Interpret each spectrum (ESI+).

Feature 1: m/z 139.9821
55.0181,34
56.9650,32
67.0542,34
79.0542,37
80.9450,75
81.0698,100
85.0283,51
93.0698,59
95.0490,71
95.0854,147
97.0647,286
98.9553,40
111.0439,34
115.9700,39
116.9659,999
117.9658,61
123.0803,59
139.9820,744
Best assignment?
No confident formula. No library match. RT 76 s.

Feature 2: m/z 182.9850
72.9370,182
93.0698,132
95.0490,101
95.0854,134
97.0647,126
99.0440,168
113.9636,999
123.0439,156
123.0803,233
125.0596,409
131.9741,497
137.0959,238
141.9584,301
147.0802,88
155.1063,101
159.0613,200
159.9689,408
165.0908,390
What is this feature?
Probably not a sample metabolite as such: iron adduct ion, FeC5H7N2O2+. RT 76 s.

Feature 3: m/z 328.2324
87.0439,23
89.0596,877 "C4H9O2+"
103.0389,18
107.0702,33
133.0858,630 "C6H13O3+"
134.0892,19
177.1120,235 "C8H17O4+"
195.1227,53 "C8H19O5+"
239.1489,40 "C10H23O6+ loss of C4H11NO"
264.8727,33
282.0971,25
283.1748,999 "C12H27O7+ loss of C2H7N"
284.1130,58
284.1782,76
300.1079,79
301.1424,25
311.1271,53
328.2325,96 "C14H34NO7+ (precursor)"
What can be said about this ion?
[M+NH4]+ of C14H30O7; best candidate, uncertain: CCOCCOCCOCCOCCOCCOCCO. Likely class: Organooxygen compounds. RT 77 s.
Ranked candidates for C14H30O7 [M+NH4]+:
  CCOCCOCCOCCOCCOCCOCCO: 0.62
  something else: 0.38

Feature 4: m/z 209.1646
55.0181,28
55.0545,97 "C4H7+"
82.0650,78 "C5H8N+"
83.0854,185 "C6H11+"
100.1120,809 "C6H14N+"
101.1154,24
110.0599,92 "C6H8NO+ loss of C6H13N"
127.0865,113 "C6H11N2O+ loss of C6H10"
128.0705,40
139.0864,251 "C7H11N2O+ loss of C5H10"
149.0593,21
151.0752,20
167.9765,21
169.0495,33
177.0544,47
185.9876,24
186.9650,27
209.1647,999 "C12H21N2O+ (precursor)"
Best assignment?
Tentative composition C12H21N2O+. RT 77 s.

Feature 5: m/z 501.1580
137.0597,241 "C8H9O2+"
138.0629,24
169.0473,6
249.1579,12
317.0847,31 "C11H18NaO9+"
322.0705,14
369.1154,10 "C15H22NaO9+"
457.8739,7
493.6661,7
501.1577,999 "C20H30NaO13+ (precursor)"
Best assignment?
[M+Na]+ of C20H30O13; a weak lead is Kelampayoside A, COc1cc(OC2OC(COC3OCC(O)(CO)C3O)C(O)C(O)C2O)cc(OC)c1OC or something close to it. RT 77 s.
Ranked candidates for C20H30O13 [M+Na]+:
  Kelampayoside A, COc1cc(OC2OC(COC3OCC(O)(CO)C3O)C(O)C(O)C2O)cc(OC)c1OC: 0.10
  COc1cc(OC2OC(COC3OCC(O)C(O)C3O)C(O)C(O)C2O)cc(OC)c1OC: 0.05
  something else: 0.85

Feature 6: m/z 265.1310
93.0699,76 "C7H9+"
95.0491,73 "C6H7O+"
119.0852,70 "C9H11+"
130.0498,113
135.0803,134 "C9H11O+"
145.1015,68 "C11H13+"
159.0798,80
159.1163,87 "C12H15+"
161.0958,80 "C11H13O+"
165.0905,91 "C10H13O2+"
175.0751,149
187.1113,111
201.1271,95
203.1065,121
223.0939,187
229.1221,100
247.1321,150
265.1313,999 "C12H22KN2O2+ (precursor)"
Annotation?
Tentative composition C12H22KN2O2+. This ion alone may not settle the call. RT 78 s.

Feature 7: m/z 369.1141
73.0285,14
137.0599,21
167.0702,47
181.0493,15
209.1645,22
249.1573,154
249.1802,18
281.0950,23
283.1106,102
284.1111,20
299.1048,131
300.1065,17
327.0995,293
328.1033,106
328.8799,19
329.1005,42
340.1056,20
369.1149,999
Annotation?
Tentative composition C15H22NaO9+. This scan alone may not settle the call. RT 79 s.

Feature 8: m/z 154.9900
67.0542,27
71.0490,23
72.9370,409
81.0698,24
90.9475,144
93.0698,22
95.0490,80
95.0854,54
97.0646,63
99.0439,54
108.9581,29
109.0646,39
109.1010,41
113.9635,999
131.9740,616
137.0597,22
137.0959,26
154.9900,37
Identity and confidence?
Reads as inorganic or metal-containing ion. RT 81 s.

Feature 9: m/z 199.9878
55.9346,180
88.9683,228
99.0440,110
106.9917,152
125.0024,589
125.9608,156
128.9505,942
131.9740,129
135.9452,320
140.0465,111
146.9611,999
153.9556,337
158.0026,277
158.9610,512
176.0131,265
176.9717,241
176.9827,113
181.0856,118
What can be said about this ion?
Probably not a sample metabolite as such: iron adduct ion, FeC5H8N2O3+. RT 81 s.

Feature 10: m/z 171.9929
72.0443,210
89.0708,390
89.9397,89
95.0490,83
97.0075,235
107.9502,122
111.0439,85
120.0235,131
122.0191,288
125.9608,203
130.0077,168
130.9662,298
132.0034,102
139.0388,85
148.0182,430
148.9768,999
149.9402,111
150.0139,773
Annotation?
Probably not a sample metabolite as such: iron adduct ion, FeC4H8N2O2+. This scan alone may not settle the call. RT 81 s.

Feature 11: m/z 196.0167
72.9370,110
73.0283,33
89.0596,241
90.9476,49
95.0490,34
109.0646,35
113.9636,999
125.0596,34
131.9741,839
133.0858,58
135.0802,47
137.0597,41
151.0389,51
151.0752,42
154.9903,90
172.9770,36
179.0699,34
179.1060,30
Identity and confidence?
Probably not a sample metabolite as such: iron adduct ion, FeC6H10N3O+. RT 81 s.

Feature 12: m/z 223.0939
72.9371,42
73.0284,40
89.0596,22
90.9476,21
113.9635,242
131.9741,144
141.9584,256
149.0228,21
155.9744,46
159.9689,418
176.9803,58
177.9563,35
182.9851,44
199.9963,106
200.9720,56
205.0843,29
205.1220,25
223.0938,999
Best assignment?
Tentative composition C10H16NaO4+. This ion alone may not settle the call. Much of the strong signal is not assigned to this ion. RT 82 s.

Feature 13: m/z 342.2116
81.0334,58 "C5H5O+"
85.0283,55 "C4H5O2+"
87.0437,58 "C4H7O2+"
89.0598,95 "C4H9O2+"
103.0388,151 "C4H7O3+"
105.0333,314 "C7H5O+"
109.0285,41 "C6H5O2+"
131.0700,39
133.0862,77 "C6H13O3+"
155.0699,50 "C8H11O3+"
163.0751,577 "C10H11O2+"
177.1119,40 "C8H17O4+"
181.0493,999 "C9H9O4+"
199.0606,49
279.1439,39
297.1545,157 "C12H25O8+ loss of C2H7N"
325.0919,59
342.2101,47 "C14H32NO8+ (precursor)"
Which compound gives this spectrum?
Likely formula C14H28O8 ([M+NH4]+, ion C14H32NO8+). This scan alone may not settle the call. RT 83 s.

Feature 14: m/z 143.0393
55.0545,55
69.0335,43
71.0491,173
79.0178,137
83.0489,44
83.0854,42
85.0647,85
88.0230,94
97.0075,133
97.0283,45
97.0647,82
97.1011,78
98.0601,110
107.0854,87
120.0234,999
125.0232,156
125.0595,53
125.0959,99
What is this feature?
Low-mass fragments fit 98.0601 C5H8NO+, 97.0647 C6H9O+, 71.0491 C4H7O+. No confident formula. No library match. RT 84 s.

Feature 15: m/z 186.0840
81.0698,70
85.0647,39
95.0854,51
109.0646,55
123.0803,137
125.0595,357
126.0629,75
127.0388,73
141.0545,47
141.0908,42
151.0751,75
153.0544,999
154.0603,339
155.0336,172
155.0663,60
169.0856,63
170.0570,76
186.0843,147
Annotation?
Likely 3,4,5-Trimethoxyphenol, COc1cc(O)cc(OC)c1OC or a close isomer (C9H12O4, [M+H]+). Likely class: Phenols. The selected precursor is its M+1 isotope peak. RT 86 s.

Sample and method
Source given for the study: built environment
Mass spectrometer: Q Exactive
Sample metadata: method: C18 positive ESI Q Exactive Plus; material: cloth surface swab; setting: office building; surface location: floor_addIfOfficeOrLab; extract: 50% ethanol
Data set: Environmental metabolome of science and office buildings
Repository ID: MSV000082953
